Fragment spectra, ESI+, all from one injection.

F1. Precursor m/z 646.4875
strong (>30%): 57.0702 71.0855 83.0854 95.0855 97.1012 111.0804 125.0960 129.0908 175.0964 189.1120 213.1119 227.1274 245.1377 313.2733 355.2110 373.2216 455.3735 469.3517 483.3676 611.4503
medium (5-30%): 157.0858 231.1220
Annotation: Ion formula probably C35H68NO9+. Retention time: 9.0 min.
Peaks: 57.0702 C4H9+; 71.0855 C5H11+; 83.0854 C6H11+; 95.0855 C7H11+; 97.1012 C7H13+; 111.0804 C7H11O+; 125.0960 C8H13O+; 129.0908 C7H13O2+; 157.0858 C8H13O3+; 175.0964 C8H15O4+; 189.1120 C9H17O4+; 213.1119 C11H17O4+; 227.1274 C12H19O4+; 231.1220 C11H19O5+; 245.1377 C12H21O5+; 313.2733 C19H37O3+; 355.2110 C19H31O6+; 373.2216 C19H33O7+; 455.3735 C27H51O5+ (C8H17NO4 lost); 469.3517 C27H49O6+ (C8H19NO3 lost); 483.3676 C28H51O6+ (C7H17NO3 lost); 611.4503 C35H63O8+ (H2O + NH3 lost)

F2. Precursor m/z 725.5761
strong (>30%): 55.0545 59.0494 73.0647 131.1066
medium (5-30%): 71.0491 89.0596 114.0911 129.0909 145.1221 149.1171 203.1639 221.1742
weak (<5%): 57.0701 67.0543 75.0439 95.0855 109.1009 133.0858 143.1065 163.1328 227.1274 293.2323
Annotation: Ion formula probably C39H81O11+. Another ion of the same compound would help confirm this. Confidence 0.50. Retention time: 9.0 min.
Peaks: 55.0545 C4H7+; 57.0701 C4H9+; 59.0494 C3H7O+; 71.0491 C4H7O+; 73.0647 C4H9O+; 95.0855 C7H11+; 109.1009 C8H13+; 129.0909 C7H13O2+; 131.1066 C7H15O2+; 143.1065 C8H15O2+; 145.1221 C8H17O2+; 149.1171 C7H17O3+; 203.1639 C11H23O3+; 221.1742 C11H25O4+; 293.2323 C15H33O5+

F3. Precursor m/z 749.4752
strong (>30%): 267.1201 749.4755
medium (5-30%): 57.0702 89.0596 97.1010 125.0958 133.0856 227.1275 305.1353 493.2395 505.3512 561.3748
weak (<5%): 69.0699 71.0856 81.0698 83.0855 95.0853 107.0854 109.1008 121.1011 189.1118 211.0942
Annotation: Fragments with one fitting formula: 133.0856 C6H13O3+, 125.0958 C8H13O+, 121.1011 C9H13+, 109.1008 C8H13+, 107.0854 C8H11+, 97.1010 C7H13+, 95.0853 C7H11+, 89.0596 C4H9O2+, 83.0855 C6H11+, 81.0698 C6H9+, 71.0856 C5H11+, 69.0699 C5H9+, 57.0702 C4H9+. Formula: undetermined. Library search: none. Retention time: 9.0 min.

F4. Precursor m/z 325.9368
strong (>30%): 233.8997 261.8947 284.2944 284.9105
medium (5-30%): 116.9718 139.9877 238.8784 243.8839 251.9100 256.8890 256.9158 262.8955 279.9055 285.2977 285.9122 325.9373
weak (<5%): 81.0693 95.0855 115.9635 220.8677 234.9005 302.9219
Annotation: Reads as inorganic or metal-containing ion. Confidence 0.80. Retention time: 9.0 min.

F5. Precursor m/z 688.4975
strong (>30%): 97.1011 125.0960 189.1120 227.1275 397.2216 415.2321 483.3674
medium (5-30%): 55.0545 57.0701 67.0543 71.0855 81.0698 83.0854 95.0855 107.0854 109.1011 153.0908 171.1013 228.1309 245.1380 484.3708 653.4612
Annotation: Ion formula probably C37H70NO10+. Retention time: 9.0 min.
Peaks: 55.0545 C4H7+; 57.0701 C4H9+; 67.0543 C5H7+; 71.0855 C5H11+; 81.0698 C6H9+; 83.0854 C6H11+; 95.0855 C7H11+; 97.1011 C7H13+; 107.0854 C8H11+; 109.1011 C8H13+; 125.0960 C8H13O+; 153.0908 C9H13O2+; 171.1013 C9H15O3+; 189.1120 C9H17O4+; 227.1275 C12H19O4+; 245.1380 C12H21O5+; 415.2321 C21H35O8+; 483.3674 C28H51O6+; 653.4612 C37H65O9+ (H2O + NH3 lost)

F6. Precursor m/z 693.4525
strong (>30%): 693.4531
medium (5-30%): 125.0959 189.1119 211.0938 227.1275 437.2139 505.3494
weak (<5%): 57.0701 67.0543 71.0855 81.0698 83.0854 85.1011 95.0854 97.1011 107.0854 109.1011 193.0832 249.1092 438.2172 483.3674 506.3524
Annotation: Ion formula probably C37H66NaO10+. Retention time: 9.0 min.
Peaks: 57.0701 C4H9+; 67.0543 C5H7+; 71.0855 C5H11+; 81.0698 C6H9+; 83.0854 C6H11+; 85.1011 C6H13+; 95.0854 C7H11+; 97.1011 C7H13+; 107.0854 C8H11+; 109.1011 C8H13+; 125.0959 C8H13O+; 189.1119 C9H17O4+; 193.0832 C9H14NaO3+; 211.0938 C9H16NaO4+; 227.1275 C12H19O4+; 249.1092 C12H18NaO4+; 437.2139 C21H34NaO8+; 483.3674 C28H51O6+; 505.3494 C28H50NaO6+ (C9H16O4 lost); 693.4531 C37H66NaO10+ precursor

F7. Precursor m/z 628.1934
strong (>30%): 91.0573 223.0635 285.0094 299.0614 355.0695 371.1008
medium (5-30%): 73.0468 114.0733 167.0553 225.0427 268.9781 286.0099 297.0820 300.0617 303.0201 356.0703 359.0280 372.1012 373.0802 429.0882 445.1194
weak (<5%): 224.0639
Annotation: Reads as siloxane background ion. Confidence 0.95. Retention time: 9.0 min.

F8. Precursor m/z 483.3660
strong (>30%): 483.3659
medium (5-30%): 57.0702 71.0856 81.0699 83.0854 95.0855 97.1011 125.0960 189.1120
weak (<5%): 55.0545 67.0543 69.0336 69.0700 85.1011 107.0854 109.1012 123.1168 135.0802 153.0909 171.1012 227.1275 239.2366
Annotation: Fragments with one fitting formula: 171.1012 C9H15O3+, 135.0802 C9H11O+, 125.0960 C8H13O+, 123.1168 C9H15+, 109.1012 C8H13+, 107.0854 C8H11+, 97.1011 C7H13+, 95.0855 C7H11+, 85.1011 C6H13+, 83.0854 C6H11+, 81.0699 C6H9+, 71.0856 C5H11+, 69.0700 C5H9+, 69.0336 C4H5O+, 67.0543 C5H7+, 57.0702 C4H9+, 55.0545 C4H7+. Formula candidates: C28H51O6+ (score 0.49, explains 100%). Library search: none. Retention time: 9.0 min.

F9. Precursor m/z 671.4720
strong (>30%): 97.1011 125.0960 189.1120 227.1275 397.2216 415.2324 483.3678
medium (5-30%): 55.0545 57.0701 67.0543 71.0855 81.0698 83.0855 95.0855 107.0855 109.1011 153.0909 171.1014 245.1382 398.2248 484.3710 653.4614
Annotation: Ion formula probably C37H67O10+. Retention time: 9.1 min.
Peaks: 55.0545 C4H7+; 57.0701 C4H9+; 67.0543 C5H7+; 71.0855 C5H11+; 81.0698 C6H9+; 83.0855 C6H11+; 95.0855 C7H11+; 97.1011 C7H13+; 107.0855 C8H11+; 109.1011 C8H13+; 125.0960 C8H13O+; 153.0909 C9H13O2+; 171.1014 C9H15O3+; 189.1120 C9H17O4+; 227.1275 C12H19O4+; 245.1382 C12H21O5+; 397.2216 C21H33O7+; 415.2324 C21H35O8+; 483.3678 C28H51O6+ (C9H16O4 lost); 653.4614 C37H65O9+ (H2O lost)

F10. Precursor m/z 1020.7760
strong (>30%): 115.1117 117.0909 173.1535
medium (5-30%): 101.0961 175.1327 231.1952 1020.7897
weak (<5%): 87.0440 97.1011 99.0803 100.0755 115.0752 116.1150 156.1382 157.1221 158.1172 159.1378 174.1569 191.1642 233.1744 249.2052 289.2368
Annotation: Ion formula probably C52H110NO17+. Confidence 0.64. Retention time: 9.1 min.
Possible structures for C52H106O17 [M+NH4]+ (probability): 48% CCCCOCC(C)OCC(C)OCC(C)OCC(C)OCC(C)OCC(C)OCC(C)OCC(C)OCC(C)OCC(C)OCC(C)OCC(C)OCC(C)OCC(C)OCC(C)OCC(C)O; 52% other
Peaks: 97.1011 C7H13+; 101.0961 C6H13O+; 115.0752 C6H11O2+; 115.1117 C7H15O+; 117.0909 C6H13O2+; 156.1382 C9H18NO+; 173.1535 C10H21O2+; 175.1327 C9H19O3+; 231.1952 C13H27O3+; 233.1744 C12H25O4+

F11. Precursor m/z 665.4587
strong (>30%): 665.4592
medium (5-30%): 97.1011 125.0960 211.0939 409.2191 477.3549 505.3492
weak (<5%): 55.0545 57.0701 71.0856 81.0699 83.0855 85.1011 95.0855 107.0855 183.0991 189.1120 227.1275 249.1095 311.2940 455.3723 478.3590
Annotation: Ion formula probably C36H66NaO9+. Retention time: 9.1 min.
Peaks: 55.0545 C4H7+; 57.0701 C4H9+; 71.0856 C5H11+; 81.0699 C6H9+; 83.0855 C6H11+; 85.1011 C6H13+; 95.0855 C7H11+; 97.1011 C7H13+; 107.0855 C8H11+; 125.0960 C8H13O+; 183.0991 C8H16NaO3+; 189.1120 C9H17O4+; 211.0939 C9H16NaO4+; 227.1275 C12H19O4+; 249.1095 C12H18NaO4+; 311.2940 C20H39O2+; 409.2191 C20H34NaO7+; 455.3723 C27H51O5+; 477.3549 C27H50NaO5+ (C9H16O4 lost); 505.3492 C28H50NaO6+ (C8H16O3 lost); 665.4592 C36H66NaO9+ precursor

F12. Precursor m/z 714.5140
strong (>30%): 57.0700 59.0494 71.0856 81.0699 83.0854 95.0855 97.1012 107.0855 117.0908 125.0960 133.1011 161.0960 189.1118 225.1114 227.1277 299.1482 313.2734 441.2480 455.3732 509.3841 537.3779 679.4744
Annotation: Ion formula probably C39H72NO10+. Retention time: 9.1 min.
Peaks: 57.0700 C4H9+; 59.0494 C3H7O+; 71.0856 C5H11+; 81.0699 C6H9+; 83.0854 C6H11+; 95.0855 C7H11+; 97.1012 C7H13+; 107.0855 C8H11+; 117.0908 C6H13O2+; 125.0960 C8H13O+; 133.1011 C10H13+; 161.0960 C11H13O+; 189.1118 C9H17O4+; 225.1114 C12H17O4+; 227.1277 C12H19O4+; 299.1482 C15H23O6+; 313.2734 C19H37O3+; 441.2480 C23H37O8+; 455.3732 C27H51O5+; 509.3841 C30H53O6+; 537.3779 C31H53O7+ (C8H19NO3 lost)

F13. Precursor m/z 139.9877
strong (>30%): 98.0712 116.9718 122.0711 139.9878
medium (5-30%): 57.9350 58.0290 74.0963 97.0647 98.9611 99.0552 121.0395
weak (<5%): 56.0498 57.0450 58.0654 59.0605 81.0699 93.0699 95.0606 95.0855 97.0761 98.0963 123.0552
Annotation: Reads as inorganic or metal-containing ion. A better scan would help confirm this. Confidence 0.78. Retention time: 9.1 min.

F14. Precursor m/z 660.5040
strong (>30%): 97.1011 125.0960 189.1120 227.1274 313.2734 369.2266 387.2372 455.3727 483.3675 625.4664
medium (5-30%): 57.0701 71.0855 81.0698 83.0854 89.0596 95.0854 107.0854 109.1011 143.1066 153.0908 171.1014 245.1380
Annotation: Ion formula probably C36H70NO9+. Retention time: 9.1 min.
Peaks: 57.0701 C4H9+; 71.0855 C5H11+; 81.0698 C6H9+; 83.0854 C6H11+; 95.0854 C7H11+; 97.1011 C7H13+; 107.0854 C8H11+; 109.1011 C8H13+; 125.0960 C8H13O+; 143.1066 C8H15O2+; 153.0908 C9H13O2+; 171.1014 C9H15O3+; 189.1120 C9H17O4+; 227.1274 C12H19O4+; 245.1380 C12H21O5+; 313.2734 C19H37O3+; 387.2372 C20H35O7+; 455.3727 C27H51O5+; 483.3675 C28H51O6+ (C8H19NO3 lost); 625.4664 C36H65O8+ (H2O + NH3 lost)

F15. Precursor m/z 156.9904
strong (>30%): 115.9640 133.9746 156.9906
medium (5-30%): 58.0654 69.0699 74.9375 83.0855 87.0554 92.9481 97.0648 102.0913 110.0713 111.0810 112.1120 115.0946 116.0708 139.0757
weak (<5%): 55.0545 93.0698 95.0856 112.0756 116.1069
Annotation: Reads as inorganic or metal-containing ion. A better scan would help confirm this. Confidence 0.78. Retention time: 9.2 min.

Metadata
Source given for the study: built environment
MS platform: Q Exactive
Sample metadata: material: metal surface swab; setting: teaching building; extract: 50% ethanol; surface location: elevator_DoorClose; method: C18 positive ESI Q Exactive Plus
Dataset: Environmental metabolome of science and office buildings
